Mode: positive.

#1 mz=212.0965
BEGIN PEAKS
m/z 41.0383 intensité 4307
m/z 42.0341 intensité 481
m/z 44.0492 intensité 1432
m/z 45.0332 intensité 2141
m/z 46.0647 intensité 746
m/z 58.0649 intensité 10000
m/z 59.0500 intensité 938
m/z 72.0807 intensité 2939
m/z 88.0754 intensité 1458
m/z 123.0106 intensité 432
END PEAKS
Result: Likely C[N+](C)(CCO)CCCS(=O)(=O)[O-] (C7H18NO4S, [M]+). Likely class: Organic sulfonic acids and derivatives. RT = 2.6 min.
Ranked candidates for C7H17NO4S [M]+: C[N+](C)(CCO)CCCS(=O)(=O)[O-] (81%) | none of these (19%)
Peak assignments: 41.0383 = C3H5+ (loss of C4H13NO4S) | 42.0341 = C2H4N+ (loss of C5H14O4S) | 44.0492 = C2H6N+ (loss of C5H12O4S) | 45.0332 = C2H5O+ (loss of C5H13NO3S) | 46.0647 = C2H8N+ (loss of C5H10O4S) | 58.0649 = C3H8N+ dimethyliminium | 59.0500 = C3H7O+ (loss of C4H11NO3S) | 72.0807 = C4H10N+ (loss of C3H8O4S) | 88.0754 = C4H10NO+ (loss of C3H8O3S) | 123.0106 = C3H7O3S+ (loss of C4H11NO)

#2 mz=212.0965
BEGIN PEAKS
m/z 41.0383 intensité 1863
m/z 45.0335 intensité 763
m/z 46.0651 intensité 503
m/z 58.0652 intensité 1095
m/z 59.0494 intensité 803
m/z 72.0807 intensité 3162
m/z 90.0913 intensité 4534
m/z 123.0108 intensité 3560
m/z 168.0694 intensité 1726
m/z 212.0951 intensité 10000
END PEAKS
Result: Ion formula C7H18NO4S+; adduct and structure open. Likely class: Organic sulfonic acids and derivatives. RT = 2.7 min.
Ranked candidates for C7H17NO4S [M+H]+: C[N+](C)(CCO)CCCS(=O)(=O)[O-] (30%) | none of these (70%)
Peak assignments: 41.0383 = C3H5+ (loss of C4H13NO4S) | 45.0335 = C2H5O+ (loss of C5H13NO3S) | 46.0651 = C2H8N+ (loss of C5H10O4S) | 58.0652 = C3H8N+ (loss of C4H10O4S) | 59.0494 = C3H7O+ (loss of C4H11NO3S) | 72.0807 = C4H10N+ (loss of C3H8O4S) | 90.0913 = C4H12NO+ (loss of C3H6O3S) | 123.0108 = C3H7O3S+ (loss of C4H11NO) | 168.0694 = C5H14NO3S+ (loss of C2H4O) | 212.0951 = C7H18NO4S+ precursor

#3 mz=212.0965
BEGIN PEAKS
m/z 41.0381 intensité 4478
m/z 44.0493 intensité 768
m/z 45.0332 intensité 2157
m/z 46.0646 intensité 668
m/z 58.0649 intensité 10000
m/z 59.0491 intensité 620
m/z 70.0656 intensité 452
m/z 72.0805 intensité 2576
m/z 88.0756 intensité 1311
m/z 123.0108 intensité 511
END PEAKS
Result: Likely C[N+](C)(CCO)CCCS(=O)(=O)[O-] (C7H18NO4S, [M]+). Likely class: Organic sulfonic acids and derivatives. RT = 2.7 min.
Ranked candidates for C7H17NO4S [M]+: C[N+](C)(CCO)CCCS(=O)(=O)[O-] (81%) | none of these (19%)
Peak assignments: 41.0381 = C3H5+ (loss of C4H13NO4S) | 44.0493 = C2H6N+ (loss of C5H12O4S) | 45.0332 = C2H5O+ (loss of C5H13NO3S) | 46.0646 = C2H8N+ (loss of C5H10O4S) | 58.0649 = C3H8N+ dimethyliminium | 59.0491 = C3H7O+ (loss of C4H11NO3S) | 70.0656 = C4H8N+ (loss of C3H10O4S) | 72.0805 = C4H10N+ (loss of C3H8O4S) | 88.0756 = C4H10NO+ (loss of C3H8O3S) | 123.0108 = C3H7O3S+ (loss of C4H11NO)

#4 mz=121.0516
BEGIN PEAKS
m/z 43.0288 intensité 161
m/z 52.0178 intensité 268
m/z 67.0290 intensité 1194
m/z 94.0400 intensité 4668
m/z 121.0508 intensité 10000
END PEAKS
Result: Likely Purine, c1ncc2nc[nH]c2n1 (C5H4N4, [M+H]+). RT = 2.7 min.
Ranked candidates for C5H4N4 [M+H]+: Purine, c1ncc2nc[nH]c2n1 (86%) | none of these (14%)
Peak assignments: 52.0178 = C3H2N+ (loss of C2H3N3) | 67.0290 = C3H3N2+ (loss of C2H2N2) | 94.0400 = C4H4N3+ (loss of HCN) | 121.0508 = C5H5N4+ precursor

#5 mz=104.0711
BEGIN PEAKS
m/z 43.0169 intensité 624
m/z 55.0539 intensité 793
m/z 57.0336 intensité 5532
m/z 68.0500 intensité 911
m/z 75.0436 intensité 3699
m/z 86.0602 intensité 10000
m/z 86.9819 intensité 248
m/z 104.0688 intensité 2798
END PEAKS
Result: Tentatively 3-aminoisobutanoic acid, CC(CN)C(=O)O or a related isomer (C4H9NO2, [M+H]+). RT = 3.0 min.
Ranked candidates for C4H9NO2 [M+H]+: 3-aminoisobutanoic acid, CC(CN)C(=O)O (38%) | none of these (62%)
Peak assignments: 43.0169 = C2H3O+ (loss of C2H7NO) | 57.0336 = C3H5O+ (loss of CH5NO) | 68.0500 = C4H6N+ (loss of 2 H2O) | 75.0436 = C3H7O2+ (loss of CH3N) | 86.0602 = C4H8NO+ (loss of H2O)

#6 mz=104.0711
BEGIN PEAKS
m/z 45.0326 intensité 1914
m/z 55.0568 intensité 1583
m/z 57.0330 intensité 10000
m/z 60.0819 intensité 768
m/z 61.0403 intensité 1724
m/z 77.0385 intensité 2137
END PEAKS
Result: Ion formula C4H10NO2+; adduct and structure open. This scan alone may not settle the call. RT = 3.0 min.
Peak assignments: 45.0326 = C2H5O+ (loss of C2H5NO) | 57.0330 = C3H5O+ (loss of CH5NO)

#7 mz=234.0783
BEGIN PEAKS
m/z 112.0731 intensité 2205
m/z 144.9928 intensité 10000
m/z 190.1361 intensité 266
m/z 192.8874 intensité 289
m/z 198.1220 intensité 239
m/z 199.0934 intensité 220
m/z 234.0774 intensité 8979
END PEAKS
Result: Likely formula C7H17NO4S ([M+Na]+, ion C7H17NNaO4S+). Likely class: Organic sulfonic acids and derivatives. RT = 3.0 min.
Ranked candidates for C7H17NO4S [M+Na]+: C[N+](C)(CCO)CCCS(=O)(=O)[O-] (32%) | none of these (68%)
Peak assignments: 112.0731 = C4H11NNaO+ (loss of C3H6O3S) | 144.9928 = C3H6NaO3S+ (loss of C4H11NO) | 234.0774 = C7H17NNaO4S+ precursor

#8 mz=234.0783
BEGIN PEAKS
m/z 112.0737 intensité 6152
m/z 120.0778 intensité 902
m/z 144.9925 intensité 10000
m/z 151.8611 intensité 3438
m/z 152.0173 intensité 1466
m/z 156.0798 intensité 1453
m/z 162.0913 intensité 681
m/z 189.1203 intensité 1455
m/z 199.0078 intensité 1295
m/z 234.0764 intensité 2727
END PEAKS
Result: Likely formula C7H17NO4S ([M+Na]+, ion C7H17NNaO4S+). Likely class: Organic sulfonic acids and derivatives. This scan alone may not settle the call. RT = 3.1 min.
Ranked candidates for C7H17NO4S [M+Na]+: C[N+](C)(CCO)CCCS(=O)(=O)[O-] (46%) | none of these (54%)
Peak assignments: 112.0737 = C4H11NNaO+ (loss of C3H6O3S) | 144.9925 = C3H6NaO3S+ (loss of C4H11NO) | 234.0764 = C7H17NNaO4S+ precursor

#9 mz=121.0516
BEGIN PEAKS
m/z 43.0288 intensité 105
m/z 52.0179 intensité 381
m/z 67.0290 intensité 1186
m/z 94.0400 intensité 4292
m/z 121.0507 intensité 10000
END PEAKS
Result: Likely Purine, c1ncc2nc[nH]c2n1 (C5H4N4, [M+H]+). RT = 3.1 min.
Ranked candidates for C5H4N4 [M+H]+: Purine, c1ncc2nc[nH]c2n1 (86%) | none of these (14%)
Peak assignments: 52.0179 = C3H2N+ (loss of C2H3N3) | 67.0290 = C3H3N2+ (loss of C2H2N2) | 94.0400 = C4H4N3+ (loss of HCN) | 121.0507 = C5H5N4+ precursor

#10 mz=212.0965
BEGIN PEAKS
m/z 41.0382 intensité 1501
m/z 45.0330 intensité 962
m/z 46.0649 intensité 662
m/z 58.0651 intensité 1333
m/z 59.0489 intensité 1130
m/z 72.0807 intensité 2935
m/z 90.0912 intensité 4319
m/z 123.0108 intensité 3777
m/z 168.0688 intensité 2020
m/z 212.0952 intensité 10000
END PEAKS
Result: Ion formula C7H18NO4S+; adduct and structure open. Likely class: Organic sulfonic acids and derivatives. RT = 3.2 min.
Ranked candidates for C7H17NO4S [M+H]+: C[N+](C)(CCO)CCCS(=O)(=O)[O-] (30%) | none of these (70%)
Peak assignments: 41.0382 = C3H5+ (loss of C4H13NO4S) | 45.0330 = C2H5O+ (loss of C5H13NO3S) | 46.0649 = C2H8N+ (loss of C5H10O4S) | 58.0651 = C3H8N+ (loss of C4H10O4S) | 59.0489 = C3H7O+ (loss of C4H11NO3S) | 72.0807 = C4H10N+ (loss of C3H8O4S) | 90.0912 = C4H12NO+ (loss of C3H6O3S) | 123.0108 = C3H7O3S+ (loss of C4H11NO) | 168.0688 = C5H14NO3S+ (loss of C2H4O) | 212.0952 = C7H18NO4S+ precursor

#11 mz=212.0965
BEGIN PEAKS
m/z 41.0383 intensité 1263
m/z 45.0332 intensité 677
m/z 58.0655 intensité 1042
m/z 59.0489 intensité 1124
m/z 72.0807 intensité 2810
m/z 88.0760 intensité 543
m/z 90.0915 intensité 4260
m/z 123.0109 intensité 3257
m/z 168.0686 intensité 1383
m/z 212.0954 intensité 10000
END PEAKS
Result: Ion formula C7H18NO4S+; adduct and structure open. Likely class: Organic sulfonic acids and derivatives. RT = 3.2 min.
Ranked candidates for C7H17NO4S [M+H]+: C[N+](C)(CCO)CCCS(=O)(=O)[O-] (30%) | none of these (70%)
Peak assignments: 41.0383 = C3H5+ (loss of C4H13NO4S) | 45.0332 = C2H5O+ (loss of C5H13NO3S) | 58.0655 = C3H8N+ (loss of C4H10O4S) | 59.0489 = C3H7O+ (loss of C4H11NO3S) | 72.0807 = C4H10N+ (loss of C3H8O4S) | 88.0760 = C4H10NO+ (loss of C3H8O3S) | 90.0915 = C4H12NO+ (loss of C3H6O3S) | 123.0109 = C3H7O3S+ (loss of C4H11NO) | 168.0686 = C5H14NO3S+ (loss of C2H4O) | 212.0954 = C7H18NO4S+ precursor

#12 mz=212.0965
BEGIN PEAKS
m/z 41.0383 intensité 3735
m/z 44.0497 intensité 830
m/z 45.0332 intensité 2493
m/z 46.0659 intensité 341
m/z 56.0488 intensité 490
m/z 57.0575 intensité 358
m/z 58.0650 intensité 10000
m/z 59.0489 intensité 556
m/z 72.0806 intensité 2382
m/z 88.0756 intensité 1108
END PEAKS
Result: Likely C[N+](C)(CCO)CCCS(=O)(=O)[O-] (C7H18NO4S, [M]+). Likely class: Organic sulfonic acids and derivatives. RT = 3.2 min.
Ranked candidates for C7H17NO4S [M]+: C[N+](C)(CCO)CCCS(=O)(=O)[O-] (81%) | none of these (19%)
Peak assignments: 41.0383 = C3H5+ (loss of C4H13NO4S) | 44.0497 = C2H6N+ (loss of C5H12O4S) | 45.0332 = C2H5O+ (loss of C5H13NO3S) | 56.0488 = C3H6N+ (loss of C4H12O4S) | 58.0650 = C3H8N+ dimethyliminium | 59.0489 = C3H7O+ (loss of C4H11NO3S) | 72.0806 = C4H10N+ (loss of C3H8O4S) | 88.0756 = C4H10NO+ (loss of C3H8O3S)

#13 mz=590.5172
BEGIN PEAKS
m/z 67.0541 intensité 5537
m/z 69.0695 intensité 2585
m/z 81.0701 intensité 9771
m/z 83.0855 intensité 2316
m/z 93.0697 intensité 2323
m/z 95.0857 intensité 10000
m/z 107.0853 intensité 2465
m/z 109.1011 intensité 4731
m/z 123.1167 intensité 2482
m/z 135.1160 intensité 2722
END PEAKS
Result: Likely formula C37H64O4 ([M+NH4]+, ion C37H68NO4+). RT = 3.3 min.
Peak assignments: 67.0541 = C5H7+ | 69.0695 = C5H9+ | 81.0701 = C6H9+ | 83.0855 = C6H11+ | 93.0697 = C7H9+ | 95.0857 = C7H11+ | 107.0853 = C8H11+ | 109.1011 = C8H13+ | 123.1167 = C9H15+ | 135.1160 = C10H15+

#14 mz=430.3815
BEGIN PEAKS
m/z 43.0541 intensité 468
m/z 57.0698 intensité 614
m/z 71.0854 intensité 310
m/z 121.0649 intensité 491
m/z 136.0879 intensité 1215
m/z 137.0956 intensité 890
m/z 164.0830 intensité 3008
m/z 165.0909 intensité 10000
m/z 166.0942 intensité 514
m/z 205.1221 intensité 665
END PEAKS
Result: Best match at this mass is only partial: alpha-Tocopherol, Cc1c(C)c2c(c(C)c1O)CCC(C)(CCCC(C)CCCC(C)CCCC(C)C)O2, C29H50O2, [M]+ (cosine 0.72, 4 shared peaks). Formula: undetermined. Small ions: 165.0909 C10H13O2+, 137.0956 C9H13O+, 57.0698 C4H9+. RT = 3.4 min

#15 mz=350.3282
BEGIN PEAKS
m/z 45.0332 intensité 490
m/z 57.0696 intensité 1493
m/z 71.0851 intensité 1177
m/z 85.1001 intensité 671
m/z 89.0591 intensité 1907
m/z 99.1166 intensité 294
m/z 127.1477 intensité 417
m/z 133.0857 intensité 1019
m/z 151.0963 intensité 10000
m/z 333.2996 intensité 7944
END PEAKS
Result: Tentatively 2-[2-(2-tridecoxyethoxy)ethoxy]ethanol, CCCCCCCCCCCCCOCCOCCOCCO or a related isomer (C19H40O4, [M+NH4]+). RT = 3.8 min.
Ranked candidates for C19H40O4 [M+NH4]+: 2-[2-(2-tridecoxyethoxy)ethoxy]ethanol, CCCCCCCCCCCCCOCCOCCOCCO (35%) | 2-[2-[2-(11-methyldodecoxy)ethoxy]ethoxy]ethanol, CC(C)CCCCCCCCCCOCCOCCOCCO (5%) | none of these (60%)
Peak assignments: 45.0332 = C2H5O+ | 57.0696 = C4H9+ | 71.0851 = C5H11+ | 85.1001 = C6H13+ | 127.1477 = C9H19+ | 151.0963 = C6H15O4+ (loss of C13H29N) | 333.2996 = C19H41O4+ (loss of NH3)

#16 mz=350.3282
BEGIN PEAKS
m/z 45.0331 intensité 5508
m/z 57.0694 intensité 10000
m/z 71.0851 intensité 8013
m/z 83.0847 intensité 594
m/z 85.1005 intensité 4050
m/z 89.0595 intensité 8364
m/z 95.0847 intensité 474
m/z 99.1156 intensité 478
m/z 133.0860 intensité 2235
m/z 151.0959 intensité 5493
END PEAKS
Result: Tentatively 2-[2-(2-tridecoxyethoxy)ethoxy]ethanol, CCCCCCCCCCCCCOCCOCCOCCO or a related isomer (C19H40O4, [M+NH4]+). RT = 3.8 min.
Ranked candidates for C19H40O4 [M+NH4]+: 2-[2-(2-tridecoxyethoxy)ethoxy]ethanol, CCCCCCCCCCCCCOCCOCCOCCO (55%) | 2-[2-[2-(11-methyldodecoxy)ethoxy]ethoxy]ethanol, CC(C)CCCCCCCCCCOCCOCCOCCO (7%) | none of these (38%)
Peak assignments: 45.0331 = C2H5O+ | 57.0694 = C4H9+ | 71.0851 = C5H11+ | 83.0847 = C6H11+ | 85.1005 = C6H13+ | 95.0847 = C7H11+ | 151.0959 = C6H15O4+ (loss of C13H29N)

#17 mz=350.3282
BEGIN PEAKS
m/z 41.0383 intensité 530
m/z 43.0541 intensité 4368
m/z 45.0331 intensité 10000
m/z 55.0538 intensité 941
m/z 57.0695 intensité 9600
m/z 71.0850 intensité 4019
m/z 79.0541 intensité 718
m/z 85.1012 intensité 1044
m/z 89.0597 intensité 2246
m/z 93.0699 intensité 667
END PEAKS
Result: Tentative composition C19H44NO4+. RT = 3.8 min.
Ranked candidates for C19H40O4 [M+NH4]+: 2-[2-(2-tridecoxyethoxy)ethoxy]ethanol, CCCCCCCCCCCCCOCCOCCOCCO (21%) | none of these (79%)
Peak assignments: 41.0383 = C3H5+ | 43.0541 = C3H7+ | 45.0331 = C2H5O+ | 55.0538 = C4H7+ | 57.0695 = C4H9+ | 71.0850 = C5H11+ | 79.0541 = C6H7+ | 85.1012 = C6H13+ | 93.0699 = C7H9+

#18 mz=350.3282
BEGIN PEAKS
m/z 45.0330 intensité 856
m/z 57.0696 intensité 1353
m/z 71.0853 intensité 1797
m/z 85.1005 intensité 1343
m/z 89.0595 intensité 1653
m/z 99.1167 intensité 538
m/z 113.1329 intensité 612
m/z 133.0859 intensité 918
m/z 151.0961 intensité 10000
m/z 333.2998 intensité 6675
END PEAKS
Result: Tentatively 2-[2-(2-tridecoxyethoxy)ethoxy]ethanol, CCCCCCCCCCCCCOCCOCCOCCO or a related isomer (C19H40O4, [M+NH4]+). RT = 3.8 min.
Ranked candidates for C19H40O4 [M+NH4]+: 2-[2-(2-tridecoxyethoxy)ethoxy]ethanol, CCCCCCCCCCCCCOCCOCCOCCO (35%) | 2-[2-[2-(11-methyldodecoxy)ethoxy]ethoxy]ethanol, CC(C)CCCCCCCCCCOCCOCCOCCO (5%) | none of these (60%)
Peak assignments: 45.0330 = C2H5O+ | 57.0696 = C4H9+ | 71.0853 = C5H11+ | 85.1005 = C6H13+ | 99.1167 = C7H15+ | 113.1329 = C8H17+ | 151.0961 = C6H15O4+ (loss of C13H29N) | 333.2998 = C19H41O4+ (loss of NH3)

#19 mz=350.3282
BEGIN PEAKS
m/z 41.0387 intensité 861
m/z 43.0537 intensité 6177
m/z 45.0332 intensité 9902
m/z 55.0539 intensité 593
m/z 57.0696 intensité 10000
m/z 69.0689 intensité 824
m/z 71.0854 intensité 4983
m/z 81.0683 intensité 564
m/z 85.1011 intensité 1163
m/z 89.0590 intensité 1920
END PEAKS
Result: Tentative composition C19H44NO4+. RT = 3.8 min.
Ranked candidates for C19H40O4 [M+NH4]+: 2-[2-(2-tridecoxyethoxy)ethoxy]ethanol, CCCCCCCCCCCCCOCCOCCOCCO (21%) | none of these (79%)
Peak assignments: 41.0387 = C3H5+ | 43.0537 = C3H7+ | 45.0332 = C2H5O+ | 55.0539 = C4H7+ | 57.0696 = C4H9+ | 69.0689 = C5H9+ | 71.0854 = C5H11+ | 85.1011 = C6H13+

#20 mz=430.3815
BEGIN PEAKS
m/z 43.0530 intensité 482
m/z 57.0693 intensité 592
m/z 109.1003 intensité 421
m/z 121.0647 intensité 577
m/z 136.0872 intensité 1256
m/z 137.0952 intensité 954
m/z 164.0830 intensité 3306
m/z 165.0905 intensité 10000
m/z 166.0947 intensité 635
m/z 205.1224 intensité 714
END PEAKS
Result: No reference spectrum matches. Formula: undetermined. Small ions: 136.0872 C7H10N3+, 121.0647 C8H9O+, 57.0693 C4H9+. RT = 4.1 min

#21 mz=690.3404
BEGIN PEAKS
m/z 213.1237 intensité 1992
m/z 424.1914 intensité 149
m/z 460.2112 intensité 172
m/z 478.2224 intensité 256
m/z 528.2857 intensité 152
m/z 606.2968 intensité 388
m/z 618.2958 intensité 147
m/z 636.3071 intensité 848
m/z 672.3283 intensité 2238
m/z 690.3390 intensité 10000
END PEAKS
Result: Likely formula C30H51N5O11S ([M+H]+, ion C30H52N5O11S+). This scan alone may not settle the call. RT = 4.4 min.
Ranked candidates for C30H51N5O11S [M+H]+: CSCCC(NCC(=O)C(O)C(O)C(O)CO)C(=O)NC(C)C(=O)NC(CC(C)C)C(=O)N1CCCC1C(=O)N1CCCC1C(=O)O (in silico) (16%) | none of these (84%)
Peak assignments: 213.1237 = C10H17N2O3+ | 424.1914 = C16H30N3O10+ | 460.2112 = C20H34N3O7S+ | 606.2968 = C29H44N5O7S+ (loss of CH8O4) | 618.2958 = C30H44N5O7S+ (loss of H8O4) | 636.3071 = C30H46N5O8S+ (loss of 3 H2O) | 672.3283 = C30H50N5O10S+ (loss of H2O) | 690.3390 = C30H52N5O11S+ precursor

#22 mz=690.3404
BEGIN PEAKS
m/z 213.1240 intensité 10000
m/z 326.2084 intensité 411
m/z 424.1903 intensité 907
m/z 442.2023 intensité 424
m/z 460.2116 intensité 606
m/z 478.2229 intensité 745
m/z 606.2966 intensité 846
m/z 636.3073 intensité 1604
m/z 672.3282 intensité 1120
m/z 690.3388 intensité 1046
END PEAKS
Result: Likely formula C30H51N5O11S ([M+H]+, ion C30H52N5O11S+). This scan alone may not settle the call. RT = 4.5 min.
Ranked candidates for C30H51N5O11S [M+H]+: CSCCC(NCC(=O)C(O)C(O)C(O)CO)C(=O)NC(C)C(=O)NC(CC(C)C)C(=O)N1CCCC1C(=O)N1CCCC1C(=O)O (in silico) (16%) | none of these (84%)
Peak assignments: 213.1240 = C10H17N2O3+ | 424.1903 = C20H30N3O5S+ | 442.2023 = C16H32N3O11+ | 460.2116 = C20H34N3O7S+ | 478.2229 = C28H32NO6+ | 606.2966 = C29H44N5O7S+ (loss of CH8O4) | 636.3073 = C30H46N5O8S+ (loss of 3 H2O) | 672.3282 = C30H50N5O10S+ (loss of H2O) | 690.3388 = C30H52N5O11S+ precursor

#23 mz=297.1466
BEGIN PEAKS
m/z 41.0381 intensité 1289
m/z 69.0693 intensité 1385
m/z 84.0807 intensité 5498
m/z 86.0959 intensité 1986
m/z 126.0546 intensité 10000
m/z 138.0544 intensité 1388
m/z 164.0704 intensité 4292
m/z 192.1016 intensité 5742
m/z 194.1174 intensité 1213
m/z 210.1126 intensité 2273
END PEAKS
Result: Tentative composition C14H21N2O5+. Likely class: Carboxylic acids and derivatives. RT = 4.6 min.
Ranked candidates for C14H20N2O5 [M+H]+: CC(=O)NC(CCCCn1cc(O)c(=O)cc1C)C(=O)O (in silico) (9%) | CC(=O)NC(CCCCn1ccc(=O)c(O)c1C)C(=O)O (in silico) (7%) | none of these (84%)
Peak assignments: 41.0381 = C3H5+ | 69.0693 = C5H9+ | 84.0807 = C5H10N+ | 86.0959 = C5H12N+ | 126.0546 = C6H8NO2+ (loss of C8H13NO3) | 138.0544 = C7H8NO2+ (loss of C7H13NO3) | 164.0704 = C9H10NO2+ (loss of C5H11NO3) | 192.1016 = C11H14NO2+ (loss of C3H7NO3) | 194.1174 = C11H16NO2+ (loss of C3H5NO3) | 210.1126 = C11H16NO3+ (loss of C3H5NO2)

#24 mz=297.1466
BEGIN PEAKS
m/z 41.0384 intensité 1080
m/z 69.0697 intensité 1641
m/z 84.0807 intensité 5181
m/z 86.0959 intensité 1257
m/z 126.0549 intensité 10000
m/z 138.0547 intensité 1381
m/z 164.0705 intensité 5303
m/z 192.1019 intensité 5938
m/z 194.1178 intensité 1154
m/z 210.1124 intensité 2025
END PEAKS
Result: Tentative composition C14H21N2O5+. Likely class: Carboxylic acids and derivatives. RT = 4.6 min.
Ranked candidates for C14H20N2O5 [M+H]+: CC(=O)NC(CCCCn1cc(O)c(=O)cc1C)C(=O)O (in silico) (9%) | CC(=O)NC(CCCCn1ccc(=O)c(O)c1C)C(=O)O (in silico) (7%) | none of these (84%)
Peak assignments: 41.0384 = C3H5+ | 69.0697 = C5H9+ | 84.0807 = C5H10N+ | 86.0959 = C5H12N+ | 126.0549 = C6H8NO2+ (loss of C8H13NO3) | 138.0547 = C7H8NO2+ (loss of C7H13NO3) | 164.0705 = C9H10NO2+ (loss of C5H11NO3) | 192.1019 = C11H14NO2+ (loss of C3H7NO3) | 194.1178 = C11H16NO2+ (loss of C3H5NO3) | 210.1124 = C11H16NO3+ (loss of C3H5NO2)

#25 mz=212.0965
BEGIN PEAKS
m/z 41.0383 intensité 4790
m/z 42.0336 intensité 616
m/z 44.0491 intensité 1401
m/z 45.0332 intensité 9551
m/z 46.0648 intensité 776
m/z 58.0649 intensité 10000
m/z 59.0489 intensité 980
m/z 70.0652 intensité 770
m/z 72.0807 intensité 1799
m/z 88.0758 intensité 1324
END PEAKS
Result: Likely C[N+](C)(CCO)CCCS(=O)(=O)[O-] (C7H18NO4S, [M]+). Likely class: Organic sulfonic acids and derivatives. RT = 4.7 min.
Ranked candidates for C7H17NO4S [M]+: C[N+](C)(CCO)CCCS(=O)(=O)[O-] (81%) | none of these (19%)
Peak assignments: 41.0383 = C3H5+ (loss of C4H13NO4S) | 42.0336 = C2H4N+ (loss of C5H14O4S) | 44.0491 = C2H6N+ (loss of C5H12O4S) | 45.0332 = C2H5O+ (loss of C5H13NO3S) | 46.0648 = C2H8N+ (loss of C5H10O4S) | 58.0649 = C3H8N+ dimethyliminium | 59.0489 = C3H7O+ (loss of C4H11NO3S) | 70.0652 = C4H8N+ (loss of C3H10O4S) | 72.0807 = C4H10N+ (loss of C3H8O4S) | 88.0758 = C4H10NO+ (loss of C3H8O3S)

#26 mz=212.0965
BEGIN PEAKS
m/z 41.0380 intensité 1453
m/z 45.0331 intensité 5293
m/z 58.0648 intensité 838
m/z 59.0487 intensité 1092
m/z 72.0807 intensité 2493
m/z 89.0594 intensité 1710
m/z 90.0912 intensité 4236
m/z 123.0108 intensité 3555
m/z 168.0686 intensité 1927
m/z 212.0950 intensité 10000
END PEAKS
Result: Ion formula C7H18NO4S+; adduct and structure open. RT = 4.7 min.
Ranked candidates for C7H17NO4S [M+H]+: C[N+](C)(CCO)CCCS(=O)(=O)[O-] (30%) | none of these (70%)
Peak assignments: 41.0380 = C3H5+ (loss of C4H13NO4S) | 45.0331 = C2H5O+ (loss of C5H13NO3S) | 58.0648 = C3H8N+ (loss of C4H10O4S) | 59.0487 = C3H7O+ (loss of C4H11NO3S) | 72.0807 = C4H10N+ (loss of C3H8O4S) | 89.0594 = C4H9O2+ (loss of C3H9NO2S) | 90.0912 = C4H12NO+ (loss of C3H6O3S) | 123.0108 = C3H7O3S+ (loss of C4H11NO) | 168.0686 = C5H14NO3S+ (loss of C2H4O) | 212.0950 = C7H18NO4S+ precursor

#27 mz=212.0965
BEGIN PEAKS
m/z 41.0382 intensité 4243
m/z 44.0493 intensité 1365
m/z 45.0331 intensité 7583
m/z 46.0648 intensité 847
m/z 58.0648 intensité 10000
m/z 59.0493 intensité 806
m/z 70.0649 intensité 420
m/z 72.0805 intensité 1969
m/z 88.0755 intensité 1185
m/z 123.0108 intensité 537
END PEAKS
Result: Likely C[N+](C)(CCO)CCCS(=O)(=O)[O-] (C7H18NO4S, [M]+). Likely class: Organic sulfonic acids and derivatives. RT = 4.7 min.
Ranked candidates for C7H17NO4S [M]+: C[N+](C)(CCO)CCCS(=O)(=O)[O-] (81%) | none of these (19%)
Peak assignments: 41.0382 = C3H5+ (loss of C4H13NO4S) | 44.0493 = C2H6N+ (loss of C5H12O4S) | 45.0331 = C2H5O+ (loss of C5H13NO3S) | 46.0648 = C2H8N+ (loss of C5H10O4S) | 58.0648 = C3H8N+ dimethyliminium | 59.0493 = C3H7O+ (loss of C4H11NO3S) | 70.0649 = C4H8N+ (loss of C3H10O4S) | 72.0805 = C4H10N+ (loss of C3H8O4S) | 88.0755 = C4H10NO+ (loss of C3H8O3S) | 123.0108 = C3H7O3S+ (loss of C4H11NO)

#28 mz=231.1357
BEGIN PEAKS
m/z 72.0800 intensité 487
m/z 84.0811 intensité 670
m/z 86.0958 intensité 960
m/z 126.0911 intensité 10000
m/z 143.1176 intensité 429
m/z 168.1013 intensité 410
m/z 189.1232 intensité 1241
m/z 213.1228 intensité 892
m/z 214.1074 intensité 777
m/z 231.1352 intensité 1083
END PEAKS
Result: Tentatively N,N'-Diacetyl-lysine, CC(=O)NCCCCC(NC(C)=O)C(=O)O or a related isomer (C10H18N2O4, [M+H]+). Likely class: Carboxylic acids and derivatives. RT = 4.8 min.
Ranked candidates for C10H18N2O4 [M+H]+: N,N'-Diacetyl-lysine, CC(=O)NCCCCC(NC(C)=O)C(=O)O (47%) | none of these (53%)
Peak assignments: 72.0800 = C4H10N+ (loss of C6H9NO4) | 84.0811 = C5H10N+ (loss of C5H9NO4) | 86.0958 = C5H12N+ (loss of C5H7NO4) | 126.0911 = C7H12NO+ (loss of C3H7NO3) | 143.1176 = C7H15N2O+ (loss of C3H4O3) | 168.1013 = C9H14NO2+ (loss of CH5NO2) | 189.1232 = C8H17N2O3+ (loss of C2H2O) | 213.1228 = C10H17N2O3+ (loss of H2O) | 214.1074 = C10H16NO4+ (loss of NH3) | 231.1352 = C10H19N2O4+ precursor

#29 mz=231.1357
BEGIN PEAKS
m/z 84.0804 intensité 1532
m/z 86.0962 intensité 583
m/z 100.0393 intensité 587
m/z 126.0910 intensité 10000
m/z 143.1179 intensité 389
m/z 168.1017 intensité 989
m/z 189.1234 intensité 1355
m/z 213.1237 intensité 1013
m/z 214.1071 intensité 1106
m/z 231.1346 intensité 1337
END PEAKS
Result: Tentatively N,N'-Diacetyl-lysine, CC(=O)NCCCCC(NC(C)=O)C(=O)O or a related isomer (C10H18N2O4, [M+H]+). Likely class: Carboxylic acids and derivatives. RT = 4.9 min.
Ranked candidates for C10H18N2O4 [M+H]+: N,N'-Diacetyl-lysine, CC(=O)NCCCCC(NC(C)=O)C(=O)O (47%) | none of these (53%)
Peak assignments: 84.0804 = C5H10N+ (loss of C5H9NO4) | 86.0962 = C5H12N+ (loss of C5H7NO4) | 100.0393 = C4H6NO2+ (loss of C6H13NO2) | 126.0910 = C7H12NO+ (loss of C3H7NO3) | 168.1017 = C9H14NO2+ (loss of CH5NO2) | 189.1234 = C8H17N2O3+ (loss of C2H2O) | 213.1237 = C10H17N2O3+ (loss of H2O) | 214.1071 = C10H16NO4+ (loss of NH3) | 231.1346 = C10H19N2O4+ precursor

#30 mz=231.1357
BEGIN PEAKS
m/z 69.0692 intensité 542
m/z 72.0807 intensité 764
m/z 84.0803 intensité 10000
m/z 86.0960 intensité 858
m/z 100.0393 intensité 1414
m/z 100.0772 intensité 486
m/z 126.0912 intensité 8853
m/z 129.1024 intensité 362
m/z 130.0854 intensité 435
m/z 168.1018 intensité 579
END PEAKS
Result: Likely N,N'-Diacetyl-lysine, CC(=O)NCCCCC(NC(C)=O)C(=O)O (C10H18N2O4, [M+H]+). Likely class: Carboxylic acids and derivatives. RT = 4.9 min.
Ranked candidates for C10H18N2O4 [M+H]+: N,N'-Diacetyl-lysine, CC(=O)NCCCCC(NC(C)=O)C(=O)O (75%) | none of these (25%)
Peak assignments: 69.0692 = C5H9+ (loss of C5H10N2O4) | 72.0807 = C4H10N+ (loss of C6H9NO4) | 84.0803 = C5H10N+ (loss of C5H9NO4) | 86.0960 = C5H12N+ (loss of C5H7NO4) | 100.0393 = C4H6NO2+ (loss of C6H13NO2) | 126.0912 = C7H12NO+ (loss of C3H7NO3) | 130.0854 = C6H12NO2+ (loss of C4H7NO2) | 168.1018 = C9H14NO2+ (loss of CH5NO2)

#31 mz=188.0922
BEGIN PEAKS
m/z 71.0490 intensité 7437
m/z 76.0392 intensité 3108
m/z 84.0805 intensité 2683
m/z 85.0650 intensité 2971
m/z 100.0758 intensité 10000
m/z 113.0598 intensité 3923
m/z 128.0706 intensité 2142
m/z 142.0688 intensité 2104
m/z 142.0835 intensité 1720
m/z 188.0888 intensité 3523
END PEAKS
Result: Likely formula C8H13NO4 ([M+H]+, ion C8H14NO4+). This scan alone may not settle the call. RT = 4.9 min.
Peak assignments: 71.0490 = C4H7O+ (loss of C4H7NO3) | 76.0392 = C2H6NO2+ (loss of C6H8O2) | 84.0805 = C5H10N+ (loss of C3H4O4) | 85.0650 = C5H9O+ (loss of C3H5NO3) | 100.0758 = C5H10NO+ (loss of C3H4O3) | 113.0598 = C6H9O2+ (loss of C2H5NO2) | 128.0706 = C6H10NO2+ (loss of C2H4O2)

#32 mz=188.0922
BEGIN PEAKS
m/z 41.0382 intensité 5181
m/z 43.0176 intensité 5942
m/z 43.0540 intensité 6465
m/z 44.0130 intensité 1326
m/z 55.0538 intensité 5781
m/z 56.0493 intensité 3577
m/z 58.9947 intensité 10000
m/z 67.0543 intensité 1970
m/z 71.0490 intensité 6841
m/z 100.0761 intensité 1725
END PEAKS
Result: Likely formula C8H13NO4 ([M+H]+, ion C8H14NO4+). RT = 4.9 min.
Peak assignments: 41.0382 = C3H5+ (loss of C5H9NO4) | 43.0176 = C2H3O+ (loss of C6H11NO3) | 43.0540 = C3H7+ (loss of C5H7NO4) | 44.0130 = CH2NO+ (loss of C7H12O3) | 55.0538 = C4H7+ (loss of C4H7NO4) | 56.0493 = C3H6N+ (loss of C5H8O4) | 67.0543 = C5H7+ (loss of C3H7NO4) | 71.0490 = C4H7O+ (loss of C4H7NO3) | 100.0761 = C5H10NO+ (loss of C3H4O3)

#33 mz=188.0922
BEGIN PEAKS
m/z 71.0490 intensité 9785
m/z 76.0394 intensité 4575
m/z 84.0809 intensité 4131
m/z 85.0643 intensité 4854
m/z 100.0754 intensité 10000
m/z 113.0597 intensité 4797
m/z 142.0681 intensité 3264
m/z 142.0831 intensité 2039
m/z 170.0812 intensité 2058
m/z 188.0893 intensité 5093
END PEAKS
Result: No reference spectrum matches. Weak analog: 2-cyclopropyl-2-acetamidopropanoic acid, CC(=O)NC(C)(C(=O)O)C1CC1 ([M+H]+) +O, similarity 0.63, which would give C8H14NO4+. Tentative formulas, best first: C8H14NO4+ (72% of fragment height). Under C8H14NO4+: fragments: 170.0812 C8H12NO3+, 113.0597 C6H9O2+, 100.0754 C5H10NO+, 85.0643 C5H9O+, 84.0809 C5H10N+, 76.0394 C2H6NO2+, 71.0490 C4H7O+. Losses from the precursor: H2O to 170.0812, C2H5NO2 to 113.0597. RT = 5.0 min

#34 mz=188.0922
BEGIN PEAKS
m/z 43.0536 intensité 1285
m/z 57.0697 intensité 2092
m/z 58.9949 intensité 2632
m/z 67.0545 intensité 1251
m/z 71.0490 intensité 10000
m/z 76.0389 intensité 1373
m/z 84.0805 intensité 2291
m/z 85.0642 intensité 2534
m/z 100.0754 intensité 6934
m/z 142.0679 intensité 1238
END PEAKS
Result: Likely formula C8H13NO4 ([M+H]+, ion C8H14NO4+). This scan alone may not settle the call. RT = 5.0 min.
Peak assignments: 43.0536 = C3H7+ (loss of C5H7NO4) | 57.0697 = C4H9+ (loss of C4H5NO4) | 67.0545 = C5H7+ (loss of C3H7NO4) | 71.0490 = C4H7O+ (loss of C4H7NO3) | 76.0389 = C2H6NO2+ (loss of C6H8O2) | 84.0805 = C5H10N+ (loss of C3H4O4) | 85.0642 = C5H9O+ (loss of C3H5NO3) | 100.0754 = C5H10NO+ (loss of C3H4O3)

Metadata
Species: Mus musculus
MS platform: Agilent 6545 series quadrupole
Time: day 6
Material: feces
Strain: C57BL/6
Mouse group: B
Dataset: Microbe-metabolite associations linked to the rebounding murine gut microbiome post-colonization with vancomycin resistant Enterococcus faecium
